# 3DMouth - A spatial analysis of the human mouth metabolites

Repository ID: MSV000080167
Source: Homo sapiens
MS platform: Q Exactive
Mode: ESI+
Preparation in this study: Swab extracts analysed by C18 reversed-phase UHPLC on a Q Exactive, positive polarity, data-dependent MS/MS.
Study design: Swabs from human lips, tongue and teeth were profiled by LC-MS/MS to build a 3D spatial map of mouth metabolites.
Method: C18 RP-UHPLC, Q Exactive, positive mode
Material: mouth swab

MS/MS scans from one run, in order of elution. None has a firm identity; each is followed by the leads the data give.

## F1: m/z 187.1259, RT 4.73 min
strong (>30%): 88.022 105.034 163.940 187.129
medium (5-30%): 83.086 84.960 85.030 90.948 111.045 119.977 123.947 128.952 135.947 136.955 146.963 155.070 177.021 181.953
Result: Tentative composition C9H19N2S+. The call may need more than this one scan. Much of the strong signal is not assigned to this ion.

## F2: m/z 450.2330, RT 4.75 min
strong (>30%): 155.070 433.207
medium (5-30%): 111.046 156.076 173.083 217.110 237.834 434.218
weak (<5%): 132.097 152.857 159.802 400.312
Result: Likely 1,4,7,14,17,20-hexaoxacyclohexacosane-8,13,21,26-tetrone, O=C1CCCCC(=O)OCCOCCOC(=O)CCCCC(=O)OCCOCCO1 (C20H32O10, [M+NH4]+). Estimated probability 0.72.
Fragment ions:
m/z 155.070 C8H11O3+
m/z 217.110 C13H15NO2+•
m/z 433.207 C20H33O10+ (NH3 lost)
m/z 434.218 C20H34O10+•
Structure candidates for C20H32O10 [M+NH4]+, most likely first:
1,4,7,14,17,20-hexaoxacyclohexacosane-8,13,21,26-tetrone, O=C1CCCCC(=O)OCCOCCOC(=O)CCCCC(=O)OCCOCCO1 (0.72)
other (0.28)

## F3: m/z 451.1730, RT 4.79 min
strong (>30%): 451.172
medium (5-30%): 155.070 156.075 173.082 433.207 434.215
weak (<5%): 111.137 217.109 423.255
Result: Tentative composition C24H28NaO7+. Another ion of the same compound would help confirm this.

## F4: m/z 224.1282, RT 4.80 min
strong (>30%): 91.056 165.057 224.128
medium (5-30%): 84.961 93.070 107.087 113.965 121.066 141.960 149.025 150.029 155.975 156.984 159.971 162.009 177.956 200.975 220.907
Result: Ion formula C12H18NO3+; adduct and structure open. This scan alone may not settle the call. Much of the strong signal is not assigned to this ion.

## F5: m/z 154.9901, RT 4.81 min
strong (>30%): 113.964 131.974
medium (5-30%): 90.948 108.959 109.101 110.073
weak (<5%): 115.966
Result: Reads as iron adduct ion (FeC4H7N2O+). Estimated probability 0.92.

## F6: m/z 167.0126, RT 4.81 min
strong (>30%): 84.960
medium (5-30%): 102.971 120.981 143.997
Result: Reads as inorganic or metal-containing ion. Estimated probability 0.80.

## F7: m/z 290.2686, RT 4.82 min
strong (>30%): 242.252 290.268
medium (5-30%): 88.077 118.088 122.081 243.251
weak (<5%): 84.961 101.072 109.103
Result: Tentative composition C16H36NO3+. Another ion of the same compound would help confirm this.

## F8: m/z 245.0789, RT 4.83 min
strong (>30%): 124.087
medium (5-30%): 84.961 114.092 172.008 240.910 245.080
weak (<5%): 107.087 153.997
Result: By mass alone: 124.087 C6H10N3+, 114.092 C6H12NO+. Formula: undetermined. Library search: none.

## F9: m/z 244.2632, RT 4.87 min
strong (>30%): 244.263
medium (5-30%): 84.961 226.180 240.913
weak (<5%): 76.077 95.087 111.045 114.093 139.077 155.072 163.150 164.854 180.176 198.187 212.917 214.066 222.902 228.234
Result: By mass alone: 76.077 C3H10NO+. Formula: undetermined. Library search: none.

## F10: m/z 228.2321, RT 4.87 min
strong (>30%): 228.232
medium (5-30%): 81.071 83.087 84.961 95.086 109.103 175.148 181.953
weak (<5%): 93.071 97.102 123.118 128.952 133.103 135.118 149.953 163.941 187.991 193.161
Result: Ion formula C14H30NO+; adduct and structure open. This scan alone may not settle the call.

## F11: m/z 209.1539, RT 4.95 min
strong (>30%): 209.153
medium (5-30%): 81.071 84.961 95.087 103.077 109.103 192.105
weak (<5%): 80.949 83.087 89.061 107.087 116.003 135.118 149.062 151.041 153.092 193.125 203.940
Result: Ion formula C13H21O2+; adduct and structure open. This scan alone may not settle the call.

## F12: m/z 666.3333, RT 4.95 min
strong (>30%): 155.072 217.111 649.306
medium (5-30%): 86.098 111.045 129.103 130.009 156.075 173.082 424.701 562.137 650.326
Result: By mass alone: 129.103 C6H13N2O+, 111.045 C6H7O2+. Formula: undetermined. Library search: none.

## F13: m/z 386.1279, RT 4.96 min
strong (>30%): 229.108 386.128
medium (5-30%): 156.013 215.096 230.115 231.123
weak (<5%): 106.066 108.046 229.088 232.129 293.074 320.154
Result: Likely formula C18H19N5O3S ([M+H]+, ion C18H20N5O3S+).

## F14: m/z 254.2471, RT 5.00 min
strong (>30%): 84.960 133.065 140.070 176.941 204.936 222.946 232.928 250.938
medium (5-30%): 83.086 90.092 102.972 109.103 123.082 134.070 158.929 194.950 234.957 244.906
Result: Tentative composition C16H32NO+. Another ion of the same compound would help confirm this. Much of the strong signal is not assigned to this ion.

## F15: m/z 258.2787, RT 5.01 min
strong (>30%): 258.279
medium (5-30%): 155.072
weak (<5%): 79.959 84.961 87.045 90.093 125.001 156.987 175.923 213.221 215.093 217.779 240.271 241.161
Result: Tentative composition C16H36NO+.

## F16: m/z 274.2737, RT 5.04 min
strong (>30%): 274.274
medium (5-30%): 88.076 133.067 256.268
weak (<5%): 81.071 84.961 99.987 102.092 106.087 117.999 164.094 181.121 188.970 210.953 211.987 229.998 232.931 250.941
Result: Ion formula C16H36NO2+; adduct and structure open.

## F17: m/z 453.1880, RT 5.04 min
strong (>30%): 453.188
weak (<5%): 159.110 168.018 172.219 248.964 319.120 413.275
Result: Ion formula C24H30NaO7+; adduct and structure open. Another ion of the same compound would help confirm this.

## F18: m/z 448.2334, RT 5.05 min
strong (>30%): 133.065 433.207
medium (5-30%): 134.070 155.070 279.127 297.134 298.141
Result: Likely formula C24H30O7 ([M+NH4]+, ion C24H34NO7+). Estimated probability 0.87.
Fragment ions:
m/z 133.065 C9H9O+
m/z 155.070 C8H11O3+
m/z 297.134 C15H21O6+

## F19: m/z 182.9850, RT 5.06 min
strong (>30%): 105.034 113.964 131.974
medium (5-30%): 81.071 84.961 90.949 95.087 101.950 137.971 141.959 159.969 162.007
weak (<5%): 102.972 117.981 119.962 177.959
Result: Reads as inorganic or metal-containing ion. Estimated probability 0.80.

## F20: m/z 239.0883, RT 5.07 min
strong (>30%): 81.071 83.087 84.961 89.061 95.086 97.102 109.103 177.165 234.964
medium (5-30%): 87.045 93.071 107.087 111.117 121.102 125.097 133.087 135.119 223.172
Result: By mass alone: 133.087 C6H13O3+, 125.097 C8H13O+, 111.117 C8H15+, 107.087 C8H11+, 97.102 C7H13+, 95.086 C7H11+, 93.071 C7H9+, 87.045 C4H7O2+, 83.087 C6H11+. Possible markers: 133.087 (polyethylene glycol unit). Formula: undetermined. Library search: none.

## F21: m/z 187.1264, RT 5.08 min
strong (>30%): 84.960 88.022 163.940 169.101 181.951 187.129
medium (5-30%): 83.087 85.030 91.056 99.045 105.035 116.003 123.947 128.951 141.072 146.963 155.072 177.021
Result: Formula: undetermined. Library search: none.

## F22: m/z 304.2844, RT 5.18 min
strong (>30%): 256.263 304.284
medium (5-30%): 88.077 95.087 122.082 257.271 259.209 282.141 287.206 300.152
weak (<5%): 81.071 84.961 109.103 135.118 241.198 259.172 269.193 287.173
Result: Tentative composition C17H38NO3+.

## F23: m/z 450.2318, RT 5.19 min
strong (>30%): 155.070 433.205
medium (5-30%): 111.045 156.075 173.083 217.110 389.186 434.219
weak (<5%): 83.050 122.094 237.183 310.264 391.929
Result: Ion formula C20H36NO10+; adduct and structure open. Likely class: Carboxylic acids and derivatives. This scan alone may not settle the call. Estimated probability 0.95.
Fragment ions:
m/z 83.050 C5H7O+
m/z 111.045 C6H7O2+
m/z 155.070 C8H11O3+
m/z 217.110 C13H15NO2+•
m/z 434.219 C20H34O10+•

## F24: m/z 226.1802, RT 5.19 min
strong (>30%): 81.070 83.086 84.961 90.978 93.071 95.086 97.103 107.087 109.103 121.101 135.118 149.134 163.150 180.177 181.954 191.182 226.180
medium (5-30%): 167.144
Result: Precursor loses C3H9NO2 to 135.118. By mass alone: 167.144 C11H19O+, 121.101 C9H13+, 95.086 C7H11+, 83.086 C6H11+, 81.070 C6H9+. Formula: undetermined. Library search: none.

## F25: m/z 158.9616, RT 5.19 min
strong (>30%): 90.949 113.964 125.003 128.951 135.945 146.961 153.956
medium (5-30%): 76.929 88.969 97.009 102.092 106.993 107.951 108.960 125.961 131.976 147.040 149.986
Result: Reads as inorganic or metal-containing ion. Estimated probability 0.80.
